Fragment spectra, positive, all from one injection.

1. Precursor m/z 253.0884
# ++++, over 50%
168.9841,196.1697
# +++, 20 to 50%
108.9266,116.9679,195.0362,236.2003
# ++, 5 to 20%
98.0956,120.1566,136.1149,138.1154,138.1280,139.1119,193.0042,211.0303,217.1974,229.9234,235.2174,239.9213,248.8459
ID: By mass alone: 139.1119 C9H15O+. RT = 33.0 min

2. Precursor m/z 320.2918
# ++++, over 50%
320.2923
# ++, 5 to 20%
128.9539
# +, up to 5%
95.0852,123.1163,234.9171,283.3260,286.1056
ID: Tentative composition C19H39NNaO+. Another ion of the same compound would help confirm this. RT = 33.2 min

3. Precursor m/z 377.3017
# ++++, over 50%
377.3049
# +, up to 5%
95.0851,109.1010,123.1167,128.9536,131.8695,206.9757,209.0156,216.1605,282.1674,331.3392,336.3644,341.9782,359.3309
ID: Tentative composition C20H37N6O+. This scan alone may not settle the call. RT = 33.2 min

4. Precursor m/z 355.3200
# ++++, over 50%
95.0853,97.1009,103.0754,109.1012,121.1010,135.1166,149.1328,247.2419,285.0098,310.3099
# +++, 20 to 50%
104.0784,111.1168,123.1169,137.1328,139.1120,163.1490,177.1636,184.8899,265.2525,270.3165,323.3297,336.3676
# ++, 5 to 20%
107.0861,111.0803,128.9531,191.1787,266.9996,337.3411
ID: Ion C22H43O3+, likely [M+H]+ of C22H42O3; structure open. Likely class: Fatty Acyls. RT = 33.2 min.
Candidates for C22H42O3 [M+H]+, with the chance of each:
  2-hydroxybutyl (Z)-octadec-9-enoate, CCCCCCCCC=CCCCCCCCC(=O)OCC(O)CC 0.21
  3-hydroxybutyl (Z)-octadec-9-enoate, CCCCCCCCC=CCCCCCCCC(=O)OCCC(C)O 0.03
  something else 0.76
Peak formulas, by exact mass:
  265.2525 C18H33O+ (loss of C4H10O2)
  191.1787 C14H23+
  177.1636 C13H21+
  163.1490 C12H19+
  149.1328 C11H17+
  139.1120 C9H15O+
  137.1328 C10H17+
  135.1166 C10H15+
  123.1169 C9H15+
  121.1010 C9H13+
  111.1168 C8H15+
  111.0803 C7H11O+
  109.1012 C8H13+
  107.0861 C8H11+
  103.0754 C5H11O2+
  97.1009 C7H13+
  95.0853 C7H11+

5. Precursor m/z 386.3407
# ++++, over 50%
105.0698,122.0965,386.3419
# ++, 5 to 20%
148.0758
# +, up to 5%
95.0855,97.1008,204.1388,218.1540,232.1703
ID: A weak lead: FA 18:1 amide of phenethylamine, C26H43NO, [M+H]+. RT = 33.3 min.
Peak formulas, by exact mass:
  386.3419 C26H44NO+ (precursor)
  218.1540 C14H20NO+
  148.0758 C9H10NO+
  122.0965 C8H12N+
  105.0698 C8H9+
  95.0855 C7H11+

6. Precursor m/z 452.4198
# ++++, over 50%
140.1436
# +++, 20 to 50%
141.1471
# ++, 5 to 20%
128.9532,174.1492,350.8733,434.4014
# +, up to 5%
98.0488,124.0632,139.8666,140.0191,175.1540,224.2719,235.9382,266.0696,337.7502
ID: By mass alone: 174.1492 C9H20NO2+, 140.1436 C9H18N+. RT = 33.4 min

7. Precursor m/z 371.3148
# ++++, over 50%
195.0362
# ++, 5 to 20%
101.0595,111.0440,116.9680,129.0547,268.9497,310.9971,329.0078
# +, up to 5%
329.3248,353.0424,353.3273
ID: Ion formula C22H43O4+; adduct and structure open. This scan alone may not settle the call. Much of the strong signal is not assigned to this ion. RT = 33.5 min

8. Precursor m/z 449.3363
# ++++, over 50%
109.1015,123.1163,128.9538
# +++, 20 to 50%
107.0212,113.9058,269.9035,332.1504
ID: Tentative composition C26H45N2O4+. This scan alone may not settle the call. RT = 33.5 min.
Peak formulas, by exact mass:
  123.1163 C9H15+
  109.1015 C8H13+

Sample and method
Organism: Homo sapiens
Acquired on: LTQ Orbitrap Velos
Treatment: mock infection
Method: lipidomics, positive mode
Material: Calu-3 2B4 cells
Time: 12 hours
Study: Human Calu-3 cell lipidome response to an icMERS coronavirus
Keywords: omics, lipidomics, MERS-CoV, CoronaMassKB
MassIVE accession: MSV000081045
